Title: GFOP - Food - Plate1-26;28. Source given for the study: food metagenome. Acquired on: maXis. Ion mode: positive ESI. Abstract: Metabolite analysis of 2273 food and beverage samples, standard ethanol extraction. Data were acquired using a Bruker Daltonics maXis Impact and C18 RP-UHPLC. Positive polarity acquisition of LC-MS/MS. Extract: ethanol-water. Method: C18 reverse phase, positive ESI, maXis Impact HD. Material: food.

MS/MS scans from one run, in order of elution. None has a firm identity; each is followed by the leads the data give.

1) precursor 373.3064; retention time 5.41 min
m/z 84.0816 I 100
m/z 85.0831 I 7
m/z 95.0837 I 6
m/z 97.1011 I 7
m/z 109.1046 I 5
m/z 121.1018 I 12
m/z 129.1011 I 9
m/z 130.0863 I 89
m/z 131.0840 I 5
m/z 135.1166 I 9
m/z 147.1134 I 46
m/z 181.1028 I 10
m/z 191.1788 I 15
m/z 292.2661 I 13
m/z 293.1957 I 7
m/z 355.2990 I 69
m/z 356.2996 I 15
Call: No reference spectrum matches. No formula scored well. Low-mass fragments fit 147.1134 C6H15N2O2+, 135.1166 C10H15+, 130.0863 C6H12NO2+, 121.1018 C9H13+, 97.1011 C7H13+.

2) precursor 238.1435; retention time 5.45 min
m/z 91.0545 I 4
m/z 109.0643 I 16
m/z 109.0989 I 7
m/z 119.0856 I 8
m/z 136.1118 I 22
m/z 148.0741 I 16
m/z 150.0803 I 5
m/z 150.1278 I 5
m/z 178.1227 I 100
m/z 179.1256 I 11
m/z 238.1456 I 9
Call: C13H20NO3+; most likely C13H19NO3 as [M+H]+. No structure assigned. (p = 0.86).
Fragment ions: 91.0545: C7H7+; 109.0643: C7H9O+; 119.0856: C9H11+; 136.1118: C9H14N+; 150.1278: C10H16N+ (loss of C3H4O3); 178.1227: C11H16NO+ (loss of C2H4O2); 238.1456: precursor

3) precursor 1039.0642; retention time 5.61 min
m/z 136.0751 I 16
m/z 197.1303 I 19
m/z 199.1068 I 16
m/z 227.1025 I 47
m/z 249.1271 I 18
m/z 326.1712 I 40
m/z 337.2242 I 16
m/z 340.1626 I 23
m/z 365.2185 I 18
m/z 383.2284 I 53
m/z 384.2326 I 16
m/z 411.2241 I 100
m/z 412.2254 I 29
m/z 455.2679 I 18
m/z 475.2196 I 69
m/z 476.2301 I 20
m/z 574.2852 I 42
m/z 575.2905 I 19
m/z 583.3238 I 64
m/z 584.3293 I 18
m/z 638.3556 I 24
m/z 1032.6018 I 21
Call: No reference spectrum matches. No formula scored well.

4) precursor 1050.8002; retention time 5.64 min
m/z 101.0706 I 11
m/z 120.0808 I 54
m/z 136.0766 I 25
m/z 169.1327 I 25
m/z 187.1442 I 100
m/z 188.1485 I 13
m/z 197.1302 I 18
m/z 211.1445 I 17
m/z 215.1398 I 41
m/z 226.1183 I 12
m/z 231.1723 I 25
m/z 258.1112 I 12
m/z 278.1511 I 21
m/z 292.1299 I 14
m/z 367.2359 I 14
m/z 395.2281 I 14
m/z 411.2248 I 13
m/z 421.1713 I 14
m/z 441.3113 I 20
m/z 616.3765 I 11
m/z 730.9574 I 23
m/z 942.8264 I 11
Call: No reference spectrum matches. No formula scored well. Low-mass fragments fit 120.0808 C8H10N+, 101.0706 C4H9N2O+.

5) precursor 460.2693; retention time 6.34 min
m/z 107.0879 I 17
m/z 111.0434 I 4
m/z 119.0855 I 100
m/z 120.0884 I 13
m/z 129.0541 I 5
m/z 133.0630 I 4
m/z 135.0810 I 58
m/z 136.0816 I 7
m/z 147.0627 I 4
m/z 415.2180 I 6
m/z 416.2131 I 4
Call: Best ion formula, uncertain: C26H38NO6+. A better scan would help confirm this. (p = 0.78).
Fragment ions: 111.0434: C6H7O2+; 119.0855: C9H11+; 129.0541: C6H9O3+; 135.0810: C9H11O+

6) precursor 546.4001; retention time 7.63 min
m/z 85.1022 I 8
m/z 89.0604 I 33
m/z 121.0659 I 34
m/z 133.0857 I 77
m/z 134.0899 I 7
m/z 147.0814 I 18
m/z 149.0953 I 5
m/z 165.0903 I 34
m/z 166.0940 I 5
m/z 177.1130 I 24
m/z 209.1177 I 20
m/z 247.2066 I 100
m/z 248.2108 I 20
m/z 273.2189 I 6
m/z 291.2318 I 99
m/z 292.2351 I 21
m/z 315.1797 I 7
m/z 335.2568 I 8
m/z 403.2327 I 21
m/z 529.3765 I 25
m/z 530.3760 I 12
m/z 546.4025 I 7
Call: Tentatively CCCCCCCCCc1ccc(OCCOCCOCCOCCOCCOCCOCCO)cc1 or a related isomer (C29H52O8, [M+NH4]+). Class: Benzene and substituted derivatives. (p = 0.52).
Fragment ions: 85.1022: C6H13+; 147.0814: C10H11O+; 149.0953: C10H13O+; 165.0903: C10H13O2+; 209.1177: C12H17O3+; 247.2066: C17H27O+; 291.2318: C19H31O2+; 315.1797: C16H27O6+; 403.2327: C20H35O8+; 546.4025: precursor
Possible structures for C29H52O8 [M+NH4]+ (probability): CCCCCCCCCc1ccc(OCCOCCOCCOCCOCCOCCOCCO)cc1 0.22; CCCCCCC(C)(C)c1ccc(OCCOCCOCCOCCOCCOCCOCCO)cc1 0.18; none of these 0.60

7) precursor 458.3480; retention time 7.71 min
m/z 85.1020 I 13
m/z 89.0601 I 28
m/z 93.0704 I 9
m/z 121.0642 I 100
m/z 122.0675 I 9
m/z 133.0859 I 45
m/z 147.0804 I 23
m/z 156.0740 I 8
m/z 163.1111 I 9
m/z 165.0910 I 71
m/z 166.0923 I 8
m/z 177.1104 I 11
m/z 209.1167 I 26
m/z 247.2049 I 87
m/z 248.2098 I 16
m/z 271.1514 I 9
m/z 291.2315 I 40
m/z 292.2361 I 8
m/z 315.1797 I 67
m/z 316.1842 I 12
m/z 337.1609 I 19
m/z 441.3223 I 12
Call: Tentatively CCCCCCC(C)(C)c1ccc(OCCOCCOCCOCCOCCO)cc1 or a related isomer (C25H44O6, [M+NH4]+). (p = 0.52).
Fragment ions: 85.1020: C6H13+; 93.0704: C7H9+; 121.0642: C8H9O+; 147.0804: C10H11O+; 163.1111: C11H15O+; 165.0910: C10H13O2+; 209.1167: C12H17O3+; 247.2049: C17H27O+; 315.1797: C16H27O6+; 441.3223: C25H45O6+ (loss of NH3)
Possible structures for C25H44O6 [M+NH4]+ (probability): CCCCCCC(C)(C)c1ccc(OCCOCCOCCOCCOCCO)cc1 0.43; CCCCCCCCCc1ccc(OCCOCCOCCOCCOCCO)cc1 0.11; CCCCCC(C)(CC)c1ccc(OCCOCCOCCOCCOCCO)cc1 0.04; CCC(C)CCC(CC)c1ccc(OCCOCCOCCOCCOCCO)cc1 0.04; none of these 0.38

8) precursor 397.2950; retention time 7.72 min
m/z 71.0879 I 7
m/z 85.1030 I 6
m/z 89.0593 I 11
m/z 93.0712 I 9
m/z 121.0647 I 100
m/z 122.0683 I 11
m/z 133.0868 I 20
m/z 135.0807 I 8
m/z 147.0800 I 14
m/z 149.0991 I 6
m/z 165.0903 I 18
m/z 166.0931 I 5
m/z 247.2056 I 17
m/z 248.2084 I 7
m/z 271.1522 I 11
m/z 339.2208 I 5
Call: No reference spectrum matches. Formula candidates: C23H41O5+, score 0.61. The first would be C23H40O5 as [M+H]+. If C23H41O5+: fragment formulas: 247.2056 C17H27O+, 165.0903 C10H13O2+, 147.0800 C10H11O+, 135.0807 C9H11O+, 121.0647 C8H9O+.

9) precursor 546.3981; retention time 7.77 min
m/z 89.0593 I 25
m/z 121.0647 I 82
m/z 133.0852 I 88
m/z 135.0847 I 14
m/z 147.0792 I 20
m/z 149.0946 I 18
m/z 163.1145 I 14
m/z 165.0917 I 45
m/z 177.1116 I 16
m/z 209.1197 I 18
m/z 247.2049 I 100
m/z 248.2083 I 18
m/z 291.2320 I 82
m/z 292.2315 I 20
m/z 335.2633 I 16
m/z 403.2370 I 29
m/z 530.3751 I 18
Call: Tentatively CCCCCCCCCc1ccc(OCCOCCOCCOCCOCCOCCOCCO)cc1 or a related isomer (C29H52O8, [M+NH4]+). Class: Benzene and substituted derivatives. (p = 0.52).
Fragment ions: 121.0647: C8H9O+; 165.0917: C10H13O2+; 209.1197: C15H15N+•; 247.2049: C17H27O+; 291.2320: C19H31O2+
Possible structures for C29H52O8 [M+NH4]+ (probability): CCCCCCCCCc1ccc(OCCOCCOCCOCCOCCOCCOCCO)cc1 0.22; CCCCCCC(C)(C)c1ccc(OCCOCCOCCOCCOCCOCCOCCO)cc1 0.18; none of these 0.60

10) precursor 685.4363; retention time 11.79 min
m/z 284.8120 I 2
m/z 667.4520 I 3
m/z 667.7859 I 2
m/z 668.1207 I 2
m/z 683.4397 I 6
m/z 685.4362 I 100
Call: Best ion formula, uncertain: C42H63NaO4P+. This ion alone may not settle the call.

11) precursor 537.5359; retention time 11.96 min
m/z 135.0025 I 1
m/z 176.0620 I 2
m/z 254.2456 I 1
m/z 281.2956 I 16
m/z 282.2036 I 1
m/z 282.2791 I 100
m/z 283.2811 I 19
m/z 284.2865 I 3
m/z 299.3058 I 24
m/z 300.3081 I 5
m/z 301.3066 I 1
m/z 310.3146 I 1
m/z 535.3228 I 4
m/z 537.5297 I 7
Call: Tentatively N-[2-(hexadecanoylamino)ethyl]hexadecanamide, CCCCCCCCCCCCCCCC(=O)NCCNC(=O)CCCCCCCCCCCCCCC or a related isomer (C34H68N2O2, [M+H]+). Class: Fatty Acyls. (p = 0.68).
Fragment ions: 281.2956: C18H37N2+; 282.2791: C18H36NO+; 299.3058: C18H39N2O+; 537.5297: precursor
Possible structures for C34H68N2O2 [M+H]+ (probability): N-[2-(hexadecanoylamino)ethyl]hexadecanamide, CCCCCCCCCCCCCCCC(=O)NCCNC(=O)CCCCCCCCCCCCCCC 0.68; none of these 0.32

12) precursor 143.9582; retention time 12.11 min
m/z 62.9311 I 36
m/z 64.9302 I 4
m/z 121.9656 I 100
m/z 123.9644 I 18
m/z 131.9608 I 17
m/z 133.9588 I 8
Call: Likely inorganic or metal-containing ion. (p = 0.80)

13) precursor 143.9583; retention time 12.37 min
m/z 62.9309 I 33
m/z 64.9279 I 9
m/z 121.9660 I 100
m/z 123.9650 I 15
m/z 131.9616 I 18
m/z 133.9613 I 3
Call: Likely inorganic or metal-containing ion. (p = 0.80)

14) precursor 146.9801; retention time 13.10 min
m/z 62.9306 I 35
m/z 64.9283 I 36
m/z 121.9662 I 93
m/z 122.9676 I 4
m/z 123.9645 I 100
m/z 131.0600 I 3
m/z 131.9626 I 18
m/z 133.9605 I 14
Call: Likely inorganic or metal-containing ion. (p = 0.80)

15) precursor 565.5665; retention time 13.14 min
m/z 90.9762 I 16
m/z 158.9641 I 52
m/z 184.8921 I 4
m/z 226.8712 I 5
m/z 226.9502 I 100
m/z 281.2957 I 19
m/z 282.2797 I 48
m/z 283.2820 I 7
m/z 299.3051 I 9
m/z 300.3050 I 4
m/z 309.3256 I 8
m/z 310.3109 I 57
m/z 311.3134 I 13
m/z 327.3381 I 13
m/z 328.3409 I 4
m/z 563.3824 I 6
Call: Best ion formula, uncertain: C36H73N2O2+. The call may need more than this one scan. Much of the strong signal is not assigned to this ion.
